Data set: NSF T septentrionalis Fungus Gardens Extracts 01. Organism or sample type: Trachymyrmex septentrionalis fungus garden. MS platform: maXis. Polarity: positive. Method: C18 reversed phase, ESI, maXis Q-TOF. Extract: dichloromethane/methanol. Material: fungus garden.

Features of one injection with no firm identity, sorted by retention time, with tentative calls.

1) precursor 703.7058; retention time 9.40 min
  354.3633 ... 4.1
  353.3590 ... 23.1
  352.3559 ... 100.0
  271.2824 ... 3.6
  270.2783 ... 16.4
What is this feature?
Best ion formula, uncertain: C46H91N2O2+. This ion alone may not settle the call.
Peak formulas, by exact mass: m/z 352.3559 C23H46NO+; m/z 270.2783 C17H36NO+

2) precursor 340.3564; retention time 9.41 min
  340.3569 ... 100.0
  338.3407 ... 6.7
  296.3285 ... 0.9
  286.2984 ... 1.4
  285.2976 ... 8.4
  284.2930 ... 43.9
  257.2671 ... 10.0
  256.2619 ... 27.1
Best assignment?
Best ion formula, uncertain: C22H46NO+. This spectrum alone may not be enough to confirm it.

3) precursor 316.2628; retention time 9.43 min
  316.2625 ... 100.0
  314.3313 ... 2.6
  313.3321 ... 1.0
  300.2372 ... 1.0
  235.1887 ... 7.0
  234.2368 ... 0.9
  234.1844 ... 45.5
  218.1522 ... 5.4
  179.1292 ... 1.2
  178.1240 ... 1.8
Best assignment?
Ranked ion formulas (unconfirmed): C21H34NO+, score 0.51. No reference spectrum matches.

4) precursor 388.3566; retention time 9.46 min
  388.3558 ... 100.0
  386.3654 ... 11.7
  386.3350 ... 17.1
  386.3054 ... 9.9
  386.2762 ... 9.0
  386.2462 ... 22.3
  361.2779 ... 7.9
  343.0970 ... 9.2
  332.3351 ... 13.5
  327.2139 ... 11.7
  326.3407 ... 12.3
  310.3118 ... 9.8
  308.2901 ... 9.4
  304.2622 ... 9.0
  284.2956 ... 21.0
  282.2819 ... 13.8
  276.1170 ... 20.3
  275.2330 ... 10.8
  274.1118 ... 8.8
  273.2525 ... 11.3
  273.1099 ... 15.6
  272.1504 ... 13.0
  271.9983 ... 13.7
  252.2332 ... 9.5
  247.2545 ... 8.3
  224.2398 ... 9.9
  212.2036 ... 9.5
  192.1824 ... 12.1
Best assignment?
The ion is C26H46NO+. A better scan would help confirm this. Much of the strong signal is not assigned to this ion.

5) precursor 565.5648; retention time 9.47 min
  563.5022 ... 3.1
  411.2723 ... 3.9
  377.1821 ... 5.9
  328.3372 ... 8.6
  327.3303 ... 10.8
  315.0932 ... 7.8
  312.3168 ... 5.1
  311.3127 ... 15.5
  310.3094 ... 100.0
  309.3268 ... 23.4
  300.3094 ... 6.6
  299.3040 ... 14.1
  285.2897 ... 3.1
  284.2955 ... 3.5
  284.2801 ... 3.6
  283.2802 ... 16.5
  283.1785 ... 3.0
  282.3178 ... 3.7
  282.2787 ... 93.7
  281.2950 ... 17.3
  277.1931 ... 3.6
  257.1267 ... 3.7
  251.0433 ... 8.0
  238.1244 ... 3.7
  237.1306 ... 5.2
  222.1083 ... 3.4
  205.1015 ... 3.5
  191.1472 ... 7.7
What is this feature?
Best ion formula, uncertain: C36H73N2O2+. A better scan would help confirm this.
Peak formulas, by exact mass: m/z 310.3094 C20H40NO+; m/z 309.3268 C20H41N2+; m/z 299.3040 C18H39N2O+; m/z 282.2787 C18H36NO+; m/z 281.2950 C18H37N2+
Chance of each structure for C36H72N2O2 [M+H]+: 0.14 N-[2-(hexadecanoylamino)ethyl]octadecanamide, CCCCCCCCCCCCCCCCCC(=O)NCCNC(=O)CCCCCCCCCCCCCCC; 0.08 N-[4-(hexadecanoylamino)butyl]hexadecanamide, CCCCCCCCCCCCCCCC(=O)NCCCCNC(=O)CCCCCCCCCCCCCCC; 0.78 other

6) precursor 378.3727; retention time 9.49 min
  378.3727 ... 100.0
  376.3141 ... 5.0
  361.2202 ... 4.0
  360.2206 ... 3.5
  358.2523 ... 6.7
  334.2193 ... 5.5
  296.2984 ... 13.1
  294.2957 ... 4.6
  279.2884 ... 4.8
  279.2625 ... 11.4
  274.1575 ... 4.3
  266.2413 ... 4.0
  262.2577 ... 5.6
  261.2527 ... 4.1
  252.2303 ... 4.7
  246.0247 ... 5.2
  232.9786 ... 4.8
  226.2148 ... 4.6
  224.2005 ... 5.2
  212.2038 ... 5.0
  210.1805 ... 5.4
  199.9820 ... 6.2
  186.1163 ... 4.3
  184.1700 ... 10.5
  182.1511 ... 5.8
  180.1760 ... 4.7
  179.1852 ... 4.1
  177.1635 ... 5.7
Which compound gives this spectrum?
The ion is C25H48NO+. A better scan would help confirm this.

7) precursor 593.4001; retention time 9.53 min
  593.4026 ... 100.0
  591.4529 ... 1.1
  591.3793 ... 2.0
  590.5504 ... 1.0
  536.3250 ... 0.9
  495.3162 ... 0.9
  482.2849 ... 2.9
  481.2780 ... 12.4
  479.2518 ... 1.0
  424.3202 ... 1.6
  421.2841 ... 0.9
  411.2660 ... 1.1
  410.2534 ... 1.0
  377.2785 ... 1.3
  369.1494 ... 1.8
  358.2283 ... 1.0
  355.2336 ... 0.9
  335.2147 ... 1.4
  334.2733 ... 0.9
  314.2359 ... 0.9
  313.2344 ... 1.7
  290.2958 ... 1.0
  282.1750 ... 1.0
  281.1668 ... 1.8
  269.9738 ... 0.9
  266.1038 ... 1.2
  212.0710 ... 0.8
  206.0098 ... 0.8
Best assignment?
Ion C32H58NaO8+, likely [M+Na]+ of C32H58O8; structure open. A better scan would help confirm this.
Peak formulas, by exact mass: m/z 593.4026 precursor; m/z 481.2780 C24H42NaO8+; m/z 355.2336 C16H35O8+; m/z 313.2344 C16H34NaO4+
Chance of each structure for C32H58O8 [M+Na]+: 0.32 tris(2-ethylhexyl) 2-acetyloxypropane-1,2,3-tricarboxylate, CCCCC(CC)COC(=O)CC(CC(=O)OCC(CC)CCCC)(OC(C)=O)C(=O)OCC(CC)CCCC; 0.68 other

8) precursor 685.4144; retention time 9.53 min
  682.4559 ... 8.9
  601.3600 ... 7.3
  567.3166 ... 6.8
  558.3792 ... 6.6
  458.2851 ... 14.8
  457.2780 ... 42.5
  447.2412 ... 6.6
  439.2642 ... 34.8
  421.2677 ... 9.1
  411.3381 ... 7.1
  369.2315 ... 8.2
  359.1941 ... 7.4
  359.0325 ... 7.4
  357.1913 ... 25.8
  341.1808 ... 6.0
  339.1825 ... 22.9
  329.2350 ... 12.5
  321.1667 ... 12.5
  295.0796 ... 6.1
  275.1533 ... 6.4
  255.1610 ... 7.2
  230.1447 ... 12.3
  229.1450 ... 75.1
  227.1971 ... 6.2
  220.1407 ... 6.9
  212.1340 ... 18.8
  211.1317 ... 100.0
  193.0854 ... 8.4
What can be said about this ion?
Best ion formula, uncertain: C36H61O12+. A better scan would help confirm this.

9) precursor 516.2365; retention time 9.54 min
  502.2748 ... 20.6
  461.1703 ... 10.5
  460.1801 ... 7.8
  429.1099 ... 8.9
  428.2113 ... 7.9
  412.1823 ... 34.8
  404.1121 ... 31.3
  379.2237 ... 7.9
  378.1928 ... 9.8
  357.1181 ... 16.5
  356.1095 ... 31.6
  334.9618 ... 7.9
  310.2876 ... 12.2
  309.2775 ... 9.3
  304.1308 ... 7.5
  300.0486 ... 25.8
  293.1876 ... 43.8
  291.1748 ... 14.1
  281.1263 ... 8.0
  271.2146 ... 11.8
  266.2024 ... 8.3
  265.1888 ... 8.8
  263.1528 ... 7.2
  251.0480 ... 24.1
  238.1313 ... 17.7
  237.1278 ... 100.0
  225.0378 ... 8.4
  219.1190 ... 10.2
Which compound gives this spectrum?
Ranked ion formulas (unconfirmed): C23H38N3O8S+, score 0.14. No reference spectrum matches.

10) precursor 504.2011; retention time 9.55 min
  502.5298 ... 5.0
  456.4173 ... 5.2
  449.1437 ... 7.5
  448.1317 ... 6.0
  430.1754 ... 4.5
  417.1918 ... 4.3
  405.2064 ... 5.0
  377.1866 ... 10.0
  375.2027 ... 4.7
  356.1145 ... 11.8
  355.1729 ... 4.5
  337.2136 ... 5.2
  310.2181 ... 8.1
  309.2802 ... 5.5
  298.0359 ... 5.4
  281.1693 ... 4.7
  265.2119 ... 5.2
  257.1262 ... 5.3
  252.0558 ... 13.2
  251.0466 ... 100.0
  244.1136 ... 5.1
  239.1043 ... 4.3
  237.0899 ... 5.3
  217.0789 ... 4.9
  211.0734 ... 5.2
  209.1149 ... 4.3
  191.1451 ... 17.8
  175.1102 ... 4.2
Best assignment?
Ranked ion formulas (unconfirmed): C21H34N3O9S+, score 0.12. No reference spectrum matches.

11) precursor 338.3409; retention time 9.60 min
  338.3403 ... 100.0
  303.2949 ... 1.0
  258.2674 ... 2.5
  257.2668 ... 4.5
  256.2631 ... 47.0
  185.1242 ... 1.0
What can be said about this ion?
[M+H]+ of C22H43NO; a weak lead is N-cyclohexylhexadecanamide, CCCCCCCCCCCCCCCC(=O)NC1CCCCC1 or something close to it. A better scan would help confirm this.
Peak formulas, by exact mass: m/z 338.3403 precursor; m/z 256.2631 C16H34NO+
Chance of each structure for C22H43NO [M+H]+: 0.67 N-cyclohexylhexadecanamide, CCCCCCCCCCCCCCCC(=O)NC1CCCCC1; 0.33 other

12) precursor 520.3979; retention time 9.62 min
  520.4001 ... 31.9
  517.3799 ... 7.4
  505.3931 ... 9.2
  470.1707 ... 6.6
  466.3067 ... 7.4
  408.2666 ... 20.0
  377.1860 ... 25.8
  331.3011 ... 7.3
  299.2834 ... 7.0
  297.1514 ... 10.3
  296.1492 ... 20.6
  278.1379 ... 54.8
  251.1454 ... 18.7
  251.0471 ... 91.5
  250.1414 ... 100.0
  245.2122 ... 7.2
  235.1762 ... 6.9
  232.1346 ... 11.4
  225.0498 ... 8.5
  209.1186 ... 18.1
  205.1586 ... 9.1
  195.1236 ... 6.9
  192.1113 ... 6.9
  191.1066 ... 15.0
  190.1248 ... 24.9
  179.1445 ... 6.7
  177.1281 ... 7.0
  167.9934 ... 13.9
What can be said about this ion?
Best ion formula, uncertain: C31H54NO5+. A better scan would help confirm this.

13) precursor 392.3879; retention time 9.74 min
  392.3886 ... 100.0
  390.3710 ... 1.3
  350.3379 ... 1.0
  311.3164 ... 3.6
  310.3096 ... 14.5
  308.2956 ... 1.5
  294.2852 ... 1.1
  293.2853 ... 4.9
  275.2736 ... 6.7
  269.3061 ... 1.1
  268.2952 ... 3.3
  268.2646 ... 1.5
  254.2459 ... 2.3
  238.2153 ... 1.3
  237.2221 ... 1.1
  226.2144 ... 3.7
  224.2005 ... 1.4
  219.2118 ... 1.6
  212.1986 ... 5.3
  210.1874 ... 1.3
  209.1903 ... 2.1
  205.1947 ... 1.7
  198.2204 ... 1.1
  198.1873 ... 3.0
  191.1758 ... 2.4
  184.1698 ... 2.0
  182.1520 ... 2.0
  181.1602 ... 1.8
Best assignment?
Best ion formula, uncertain: C26H50NO+. A better scan would help confirm this.

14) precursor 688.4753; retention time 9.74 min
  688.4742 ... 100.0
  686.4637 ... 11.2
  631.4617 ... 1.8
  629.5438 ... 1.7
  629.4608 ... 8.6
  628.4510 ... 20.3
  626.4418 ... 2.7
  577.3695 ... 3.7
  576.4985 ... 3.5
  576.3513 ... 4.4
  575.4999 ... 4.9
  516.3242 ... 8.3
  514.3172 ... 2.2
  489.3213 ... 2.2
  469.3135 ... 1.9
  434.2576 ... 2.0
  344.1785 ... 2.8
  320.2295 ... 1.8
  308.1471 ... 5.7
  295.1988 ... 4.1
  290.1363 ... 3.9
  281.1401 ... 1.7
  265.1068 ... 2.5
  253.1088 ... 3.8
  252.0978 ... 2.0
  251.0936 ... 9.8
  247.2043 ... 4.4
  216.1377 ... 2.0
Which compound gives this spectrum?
Best ion formula, uncertain: C38H67NNaO8+. A better scan would help confirm this.
Peak formulas, by exact mass: m/z 688.4742 precursor; m/z 629.4608 C36H64NNaO6+•; m/z 577.3695 C31H54NaO8+; m/z 576.3513 C30H51NNaO8+; m/z 489.3213 C29H45O6+; m/z 308.1471 C14H23NNaO5+; m/z 290.1363 C14H21NNaO4+; m/z 265.1068 C14H17O5+; m/z 253.1088 C16H15NO2+•; m/z 251.0936 C16H13NO2+•; m/z 247.2043 C17H27O+; m/z 216.1377 C14H18NO+

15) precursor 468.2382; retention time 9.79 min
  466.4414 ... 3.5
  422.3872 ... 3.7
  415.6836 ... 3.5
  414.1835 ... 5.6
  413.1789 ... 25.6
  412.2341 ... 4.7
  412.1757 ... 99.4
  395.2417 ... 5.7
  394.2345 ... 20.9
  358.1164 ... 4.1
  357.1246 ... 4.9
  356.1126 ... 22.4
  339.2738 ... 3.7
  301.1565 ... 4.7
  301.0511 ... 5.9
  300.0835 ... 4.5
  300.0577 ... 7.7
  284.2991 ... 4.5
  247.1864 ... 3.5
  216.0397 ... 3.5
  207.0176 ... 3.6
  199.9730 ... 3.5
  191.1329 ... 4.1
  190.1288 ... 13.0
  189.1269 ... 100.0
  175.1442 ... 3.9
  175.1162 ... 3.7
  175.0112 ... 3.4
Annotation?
Best ion formula, uncertain: C27H34NO6+. A better scan would help confirm this.
Peak formulas, by exact mass: m/z 412.1757 C23H26NO6+; m/z 356.1126 C19H18NO6+; m/z 189.1269 C13H17O+

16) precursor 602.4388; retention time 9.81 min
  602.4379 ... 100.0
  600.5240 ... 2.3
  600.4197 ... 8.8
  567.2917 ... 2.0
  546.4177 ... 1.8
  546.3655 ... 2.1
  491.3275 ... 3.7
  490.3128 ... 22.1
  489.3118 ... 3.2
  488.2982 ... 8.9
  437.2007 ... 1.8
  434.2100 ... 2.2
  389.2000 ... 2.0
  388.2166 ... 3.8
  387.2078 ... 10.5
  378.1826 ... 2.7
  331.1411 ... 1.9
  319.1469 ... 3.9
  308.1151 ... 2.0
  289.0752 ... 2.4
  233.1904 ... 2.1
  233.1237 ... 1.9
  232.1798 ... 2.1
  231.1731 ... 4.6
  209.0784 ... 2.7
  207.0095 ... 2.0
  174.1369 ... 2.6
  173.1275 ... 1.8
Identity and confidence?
Best ion formula, uncertain: C34H61NNaO6+.

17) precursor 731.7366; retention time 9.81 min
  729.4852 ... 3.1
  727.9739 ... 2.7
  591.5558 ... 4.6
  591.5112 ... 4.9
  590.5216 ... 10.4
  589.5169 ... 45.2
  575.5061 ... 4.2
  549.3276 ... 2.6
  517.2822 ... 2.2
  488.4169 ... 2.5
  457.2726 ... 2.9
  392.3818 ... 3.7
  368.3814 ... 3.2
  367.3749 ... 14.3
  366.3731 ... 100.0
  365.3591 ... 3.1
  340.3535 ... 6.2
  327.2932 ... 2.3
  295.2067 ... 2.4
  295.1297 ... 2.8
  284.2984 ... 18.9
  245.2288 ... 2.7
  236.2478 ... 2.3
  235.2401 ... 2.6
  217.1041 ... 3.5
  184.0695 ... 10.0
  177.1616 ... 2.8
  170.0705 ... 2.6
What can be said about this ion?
Best ion formula, uncertain: C48H95N2O2+. A better scan would help confirm this.
Peak formulas, by exact mass: m/z 366.3731 C24H48NO+

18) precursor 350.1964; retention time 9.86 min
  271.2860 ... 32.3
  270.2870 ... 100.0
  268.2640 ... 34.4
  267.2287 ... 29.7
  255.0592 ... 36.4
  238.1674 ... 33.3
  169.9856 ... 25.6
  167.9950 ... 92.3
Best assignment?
Best ion formula, uncertain: C20H32NS2+. A better scan would help confirm this. Much of the strong signal is not assigned to this ion.

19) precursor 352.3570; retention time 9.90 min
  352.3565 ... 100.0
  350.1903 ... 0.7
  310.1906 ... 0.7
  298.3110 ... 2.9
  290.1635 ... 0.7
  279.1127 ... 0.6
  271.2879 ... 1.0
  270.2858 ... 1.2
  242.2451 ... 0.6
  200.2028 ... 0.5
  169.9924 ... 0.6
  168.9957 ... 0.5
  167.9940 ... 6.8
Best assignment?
Best ion formula, uncertain: C23H46NO+. A better scan would help confirm this.
